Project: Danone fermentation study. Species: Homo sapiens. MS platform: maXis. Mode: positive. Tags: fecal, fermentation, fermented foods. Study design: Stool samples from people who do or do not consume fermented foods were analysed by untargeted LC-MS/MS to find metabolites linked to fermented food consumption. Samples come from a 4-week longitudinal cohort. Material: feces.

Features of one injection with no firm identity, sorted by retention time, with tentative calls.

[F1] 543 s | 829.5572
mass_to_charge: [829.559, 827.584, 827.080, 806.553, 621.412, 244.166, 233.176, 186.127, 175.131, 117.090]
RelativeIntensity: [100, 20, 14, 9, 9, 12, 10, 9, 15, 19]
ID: No formula scored well. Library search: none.

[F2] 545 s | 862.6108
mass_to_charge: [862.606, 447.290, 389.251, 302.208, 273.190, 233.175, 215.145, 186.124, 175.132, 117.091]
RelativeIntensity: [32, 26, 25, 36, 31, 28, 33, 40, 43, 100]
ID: Fragments with one fitting formula: 117.091 C6H13O2+. No formula scored well. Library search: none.

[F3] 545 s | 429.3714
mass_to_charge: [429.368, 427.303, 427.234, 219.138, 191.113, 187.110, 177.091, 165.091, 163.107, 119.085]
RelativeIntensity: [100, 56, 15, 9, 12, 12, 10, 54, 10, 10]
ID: Fragments with one fitting formula: 163.107 C6H15N2O3+, 119.085 C9H11+. No formula scored well. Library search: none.

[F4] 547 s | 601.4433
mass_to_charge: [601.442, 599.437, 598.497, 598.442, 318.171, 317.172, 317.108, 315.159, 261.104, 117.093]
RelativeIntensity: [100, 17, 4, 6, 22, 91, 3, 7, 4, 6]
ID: Ion formula probably C37H61O6+. This scan alone may not settle the call.

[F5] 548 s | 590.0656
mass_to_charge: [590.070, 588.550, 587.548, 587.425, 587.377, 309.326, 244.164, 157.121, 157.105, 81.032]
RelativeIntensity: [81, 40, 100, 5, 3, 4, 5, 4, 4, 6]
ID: Reads as inorganic or metal-containing ion. This scan alone may not settle the call.

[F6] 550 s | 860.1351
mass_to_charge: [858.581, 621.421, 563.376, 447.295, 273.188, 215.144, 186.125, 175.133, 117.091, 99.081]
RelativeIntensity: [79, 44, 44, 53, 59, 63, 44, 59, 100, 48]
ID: Fragments with one fitting formula: 99.081 C6H11O+. No formula scored well. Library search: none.

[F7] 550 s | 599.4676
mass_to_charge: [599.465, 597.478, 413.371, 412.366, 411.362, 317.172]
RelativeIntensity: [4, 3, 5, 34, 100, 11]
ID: Ion formula probably C38H63O5+. This scan alone may not settle the call.
Annotated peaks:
- 411.362 C29H47O+
- 599.465 C38H63O5+ precursor

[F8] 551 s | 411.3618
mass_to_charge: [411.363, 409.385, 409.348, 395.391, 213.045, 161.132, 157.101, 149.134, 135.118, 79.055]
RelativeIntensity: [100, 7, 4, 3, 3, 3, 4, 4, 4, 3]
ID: Ion formula C29H47O+; adduct and structure open. This scan alone may not settle the call.

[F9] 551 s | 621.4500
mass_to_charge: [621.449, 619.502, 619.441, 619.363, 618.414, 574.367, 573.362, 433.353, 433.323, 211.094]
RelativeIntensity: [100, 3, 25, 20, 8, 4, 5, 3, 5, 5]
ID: Ion formula probably C38H62NaO5+. Another ion of the same compound would help confirm this.

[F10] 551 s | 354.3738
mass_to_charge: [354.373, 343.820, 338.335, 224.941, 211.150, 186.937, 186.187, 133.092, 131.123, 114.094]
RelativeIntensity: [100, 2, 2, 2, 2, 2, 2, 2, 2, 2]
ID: Ion formula probably C23H48NO+. This scan alone may not settle the call.

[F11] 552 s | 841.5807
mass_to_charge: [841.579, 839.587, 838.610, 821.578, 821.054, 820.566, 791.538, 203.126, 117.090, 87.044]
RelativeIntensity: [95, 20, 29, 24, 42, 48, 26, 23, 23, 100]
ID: Fragments with one fitting formula: 87.044 C4H7O2+. No formula scored well. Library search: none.

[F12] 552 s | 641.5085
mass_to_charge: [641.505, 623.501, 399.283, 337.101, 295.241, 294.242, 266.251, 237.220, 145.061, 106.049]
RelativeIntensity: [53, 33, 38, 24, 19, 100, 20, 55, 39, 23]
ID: Ion C36H69N2O7+, likely [M+H]+ of C36H68N2O7; structure open. Likely class: Carboxylic acids and derivatives.
Annotated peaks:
- 106.049 C3H8NO3+
- 145.061 C5H9N2O3+
- 237.220 C16H29O+
- 294.242 C18H32NO2+
- 295.241 C22H31+
- 399.283 C21H39N2O5+
- 623.501 C36H67N2O6+ (H2O lost)
- 641.505 C36H69N2O7+ precursor
Possible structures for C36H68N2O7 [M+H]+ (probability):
- Topostin D (D640), CCCCCCCCCCCCCC(CC(=O)NCC(=O)NC(CO)C(=O)O)OC(=O)CCCCCCCCCCCC(C)C (0.14)
- CC(C)CCCCCCCCCCCC(=O)OC(CCCCCCCCCCC(C)C)CC(=O)NCC(=O)NC(CO)C(=O)O (0.14)
- NAGlySer 15:0/16:0, CCCCCCCCCCCCCCC(=O)OC(CCCCCCCC)CCCCCCC(=O)NCC(=O)NC(CO)C(=O)O (0.04)
- other (0.68)

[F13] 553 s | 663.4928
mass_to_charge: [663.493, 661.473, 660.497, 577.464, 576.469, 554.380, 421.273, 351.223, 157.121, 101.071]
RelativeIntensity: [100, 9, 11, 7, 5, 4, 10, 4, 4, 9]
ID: Ion formula probably C36H68N2NaO7+. This scan alone may not settle the call.

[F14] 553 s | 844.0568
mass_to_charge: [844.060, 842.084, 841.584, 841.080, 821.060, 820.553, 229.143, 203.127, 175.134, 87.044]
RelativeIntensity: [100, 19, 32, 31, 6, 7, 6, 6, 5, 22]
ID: Fragments with one fitting formula: 87.044 C4H7O2+. No formula scored well. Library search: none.

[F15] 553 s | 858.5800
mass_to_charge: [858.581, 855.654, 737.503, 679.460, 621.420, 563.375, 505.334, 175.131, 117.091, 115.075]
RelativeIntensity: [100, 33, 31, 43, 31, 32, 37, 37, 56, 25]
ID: Fragments with one fitting formula: 117.091 C6H13O2+. No formula scored well. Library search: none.

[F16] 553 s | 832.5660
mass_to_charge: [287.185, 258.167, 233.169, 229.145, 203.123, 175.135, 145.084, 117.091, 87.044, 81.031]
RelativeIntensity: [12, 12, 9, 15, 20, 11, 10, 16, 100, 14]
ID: Fragments with one fitting formula: 87.044 C4H7O2+. No formula scored well. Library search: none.

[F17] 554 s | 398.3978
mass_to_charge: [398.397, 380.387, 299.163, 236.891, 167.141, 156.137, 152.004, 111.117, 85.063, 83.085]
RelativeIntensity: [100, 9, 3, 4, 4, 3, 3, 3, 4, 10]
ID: Ion formula probably C25H52NO2+. This scan alone may not settle the call.

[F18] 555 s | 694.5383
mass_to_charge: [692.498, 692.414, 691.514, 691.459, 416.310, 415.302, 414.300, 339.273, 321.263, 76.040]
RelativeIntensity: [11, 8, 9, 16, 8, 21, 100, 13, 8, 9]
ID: Ion formula probably C44H72NO5+. This scan alone may not settle the call.
Annotated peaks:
- 76.040 C2H6NO2+
- 321.263 C17H37O5+
- 414.300 C26H40NO3+

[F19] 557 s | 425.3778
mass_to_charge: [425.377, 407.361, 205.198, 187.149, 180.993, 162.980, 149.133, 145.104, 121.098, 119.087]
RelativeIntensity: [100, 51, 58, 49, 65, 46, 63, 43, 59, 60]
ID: Ion formula probably C30H49O+. Much of the strong signal is not assigned to this ion.

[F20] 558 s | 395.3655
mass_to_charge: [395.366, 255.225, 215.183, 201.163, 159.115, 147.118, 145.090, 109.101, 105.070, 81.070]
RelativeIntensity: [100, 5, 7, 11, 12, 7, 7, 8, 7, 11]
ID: Ion formula C29H47+; adduct and structure open. This scan alone may not settle the call.

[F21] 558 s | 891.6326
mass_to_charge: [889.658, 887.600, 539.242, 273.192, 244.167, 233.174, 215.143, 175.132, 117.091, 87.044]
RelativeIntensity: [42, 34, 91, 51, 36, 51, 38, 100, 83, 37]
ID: Fragments with one fitting formula: 87.044 C4H7O2+. No formula scored well. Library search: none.

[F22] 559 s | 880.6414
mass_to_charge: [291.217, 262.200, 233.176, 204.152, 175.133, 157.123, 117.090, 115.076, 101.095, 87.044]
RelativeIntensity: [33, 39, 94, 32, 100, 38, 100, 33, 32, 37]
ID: Fragments with one fitting formula: 157.123 C9H17O2+, 115.076 C6H11O2+, 87.044 C4H7O2+. No formula scored well. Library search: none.

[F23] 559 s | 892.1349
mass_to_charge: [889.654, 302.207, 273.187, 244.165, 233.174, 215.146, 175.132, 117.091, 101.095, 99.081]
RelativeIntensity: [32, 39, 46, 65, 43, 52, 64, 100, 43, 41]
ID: Fragments with one fitting formula: 99.081 C6H11O+. No formula scored well. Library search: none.

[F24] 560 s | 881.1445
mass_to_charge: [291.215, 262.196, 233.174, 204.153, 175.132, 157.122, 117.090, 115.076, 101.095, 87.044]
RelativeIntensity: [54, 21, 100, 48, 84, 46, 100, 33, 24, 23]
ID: Fragments with one fitting formula: 115.076 C6H11O2+, 87.044 C4H7O2+. No formula scored well. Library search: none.

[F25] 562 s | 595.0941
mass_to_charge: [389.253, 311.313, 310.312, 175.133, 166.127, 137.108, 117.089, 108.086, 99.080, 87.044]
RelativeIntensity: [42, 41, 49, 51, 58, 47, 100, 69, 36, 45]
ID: Fragments with one fitting formula: 137.108 C8H13N2+, 87.044 C4H7O2+. No formula scored well. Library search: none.

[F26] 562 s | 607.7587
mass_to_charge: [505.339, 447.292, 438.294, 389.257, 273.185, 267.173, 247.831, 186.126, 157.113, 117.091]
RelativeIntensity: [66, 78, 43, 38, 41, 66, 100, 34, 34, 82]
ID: Fragments with one fitting formula: 117.091 C6H13O2+. No formula scored well. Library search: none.

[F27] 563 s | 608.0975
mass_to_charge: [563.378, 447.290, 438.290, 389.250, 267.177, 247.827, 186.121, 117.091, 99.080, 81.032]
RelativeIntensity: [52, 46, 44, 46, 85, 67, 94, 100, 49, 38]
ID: Fragments with one fitting formula: 99.080 C6H11O+. No formula scored well. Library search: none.

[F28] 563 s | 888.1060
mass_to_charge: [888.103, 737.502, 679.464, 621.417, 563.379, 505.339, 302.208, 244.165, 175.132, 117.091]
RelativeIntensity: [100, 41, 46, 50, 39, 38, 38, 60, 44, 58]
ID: No formula scored well. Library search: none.

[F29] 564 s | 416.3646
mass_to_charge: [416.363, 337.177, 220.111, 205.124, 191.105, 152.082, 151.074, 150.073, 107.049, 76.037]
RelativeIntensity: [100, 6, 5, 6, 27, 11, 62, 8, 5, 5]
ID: Fragments with one fitting formula: 107.049 C7H7O+. No formula scored well. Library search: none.

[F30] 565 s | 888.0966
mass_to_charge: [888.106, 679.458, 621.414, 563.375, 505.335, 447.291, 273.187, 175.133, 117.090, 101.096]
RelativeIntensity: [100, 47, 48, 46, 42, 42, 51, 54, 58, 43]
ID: Fragments with one fitting formula: 101.096 C6H13O+. No formula scored well. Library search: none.

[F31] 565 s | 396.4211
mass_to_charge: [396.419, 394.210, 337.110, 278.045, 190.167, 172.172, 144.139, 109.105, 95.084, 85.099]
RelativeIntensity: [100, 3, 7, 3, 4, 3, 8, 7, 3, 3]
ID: Ion formula probably C26H54NO+. This scan alone may not settle the call.

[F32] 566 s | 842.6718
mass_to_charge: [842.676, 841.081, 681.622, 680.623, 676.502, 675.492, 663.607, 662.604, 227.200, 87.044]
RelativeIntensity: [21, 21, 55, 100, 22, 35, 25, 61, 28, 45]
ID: Ion formula probably C48H92NO10+.

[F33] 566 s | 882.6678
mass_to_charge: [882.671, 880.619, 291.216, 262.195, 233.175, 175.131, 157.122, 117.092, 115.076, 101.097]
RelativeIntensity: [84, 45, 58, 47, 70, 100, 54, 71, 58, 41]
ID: Fragments with one fitting formula: 157.122 C9H17O2+, 117.092 C6H13O2+. No formula scored well. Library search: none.

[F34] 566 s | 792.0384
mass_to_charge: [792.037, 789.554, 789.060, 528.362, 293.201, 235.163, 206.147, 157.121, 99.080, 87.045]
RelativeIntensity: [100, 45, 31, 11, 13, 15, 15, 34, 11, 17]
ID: Fragments with one fitting formula: 99.080 C6H11O+, 87.045 C4H7O2+. No formula scored well. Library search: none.
